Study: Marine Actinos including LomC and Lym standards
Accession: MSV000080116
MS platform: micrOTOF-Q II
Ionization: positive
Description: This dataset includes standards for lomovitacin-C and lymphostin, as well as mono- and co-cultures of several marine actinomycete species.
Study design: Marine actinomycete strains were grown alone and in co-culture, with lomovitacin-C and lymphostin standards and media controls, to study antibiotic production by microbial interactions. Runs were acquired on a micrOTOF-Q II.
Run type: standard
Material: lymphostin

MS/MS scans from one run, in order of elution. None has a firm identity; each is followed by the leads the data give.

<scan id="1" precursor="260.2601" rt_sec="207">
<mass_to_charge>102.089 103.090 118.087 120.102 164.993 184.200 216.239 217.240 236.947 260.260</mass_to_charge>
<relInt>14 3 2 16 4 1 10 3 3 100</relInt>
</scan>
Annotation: Small ions: 120.102 C5H14NO2+, 118.087 C5H12NO2+.

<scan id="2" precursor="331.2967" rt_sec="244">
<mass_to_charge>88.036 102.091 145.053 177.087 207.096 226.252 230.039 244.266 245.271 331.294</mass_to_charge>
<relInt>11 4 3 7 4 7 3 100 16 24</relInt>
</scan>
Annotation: Tentative formulas, best first: C18H39N2O3+ 0.24.

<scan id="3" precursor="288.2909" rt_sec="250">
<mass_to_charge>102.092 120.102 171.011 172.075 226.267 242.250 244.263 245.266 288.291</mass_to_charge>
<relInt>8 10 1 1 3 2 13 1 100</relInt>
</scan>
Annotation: [M]+ of C17H38NO2; a weak lead is dodecyl-bis(2-hydroxyethyl)-methylazanium, CCCCCCCCCCCC[N+](C)(CCO)CCO or something close to it. Likely class: Organonitrogen compounds. (p = 0.53).
Annotated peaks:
  m/z 288.291 precursor
  m/z 244.263 C15H34NO+
  m/z 242.250 C15H32NO+
  m/z 120.102 C5H14NO2+
  m/z 102.092 C5H12NO+
Candidates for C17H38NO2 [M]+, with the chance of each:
  dodecyl-bis(2-hydroxyethyl)-methylazanium, CCCCCCCCCCCC[N+](C)(CCO)CCO: 0.53
  none of these: 0.47

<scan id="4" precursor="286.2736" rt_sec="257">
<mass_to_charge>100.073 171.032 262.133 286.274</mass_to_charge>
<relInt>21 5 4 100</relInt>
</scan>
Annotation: Ion formula probably C17H36NO2+. This scan alone may not settle the call.

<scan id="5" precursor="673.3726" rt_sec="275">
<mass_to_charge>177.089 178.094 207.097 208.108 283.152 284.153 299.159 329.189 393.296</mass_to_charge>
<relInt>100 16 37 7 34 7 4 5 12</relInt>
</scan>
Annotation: Tentative formulas, best first: C41H50N2NaO5+ 0.10.

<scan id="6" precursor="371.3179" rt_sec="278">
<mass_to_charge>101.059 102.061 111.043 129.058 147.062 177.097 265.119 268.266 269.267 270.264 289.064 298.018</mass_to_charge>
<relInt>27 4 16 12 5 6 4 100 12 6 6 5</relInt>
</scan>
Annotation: Ion formula probably C22H43O4+. This spectrum alone may not be enough to confirm it. Some main peaks are unassigned, so the spectrum may be mixed.

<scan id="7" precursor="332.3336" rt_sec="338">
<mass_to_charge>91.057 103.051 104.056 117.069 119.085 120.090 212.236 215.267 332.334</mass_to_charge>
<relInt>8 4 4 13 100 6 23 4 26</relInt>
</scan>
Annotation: [M]+ of C23H42N; a weak lead is dodecyl-[(4-ethylphenyl)methyl]-dimethylazanium, CCCCCCCCCCCC[N+](C)(C)Cc1ccc(CC)cc1 or something close to it. (p = 0.59).
Annotated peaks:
  m/z 332.334 precursor
  m/z 212.236 C14H30N+
  m/z 119.085 C9H11+
  m/z 117.069 C9H9+
Candidates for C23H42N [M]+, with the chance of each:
  dodecyl-[(4-ethylphenyl)methyl]-dimethylazanium, CCCCCCCCCCCC[N+](C)(C)Cc1ccc(CC)cc1: 0.59
  none of these: 0.41

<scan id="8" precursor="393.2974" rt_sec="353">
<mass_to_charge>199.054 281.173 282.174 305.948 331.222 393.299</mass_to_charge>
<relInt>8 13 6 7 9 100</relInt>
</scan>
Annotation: [M+Na]+ of C22H42O4; a weak lead is Di(2-ethylhexyl) adipate, CCCCC(CC)COC(=O)CCCCC(=O)OCC(CC)CCCC or something close to it. (p = 0.52).
Annotated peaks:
  m/z 393.299 precursor
  m/z 281.173 C14H26NaO4+
Candidates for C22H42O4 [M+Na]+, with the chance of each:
  Di(2-ethylhexyl) adipate, CCCCC(CC)COC(=O)CCCCC(=O)OCC(CC)CCCC: 0.48
  none of these: 0.52
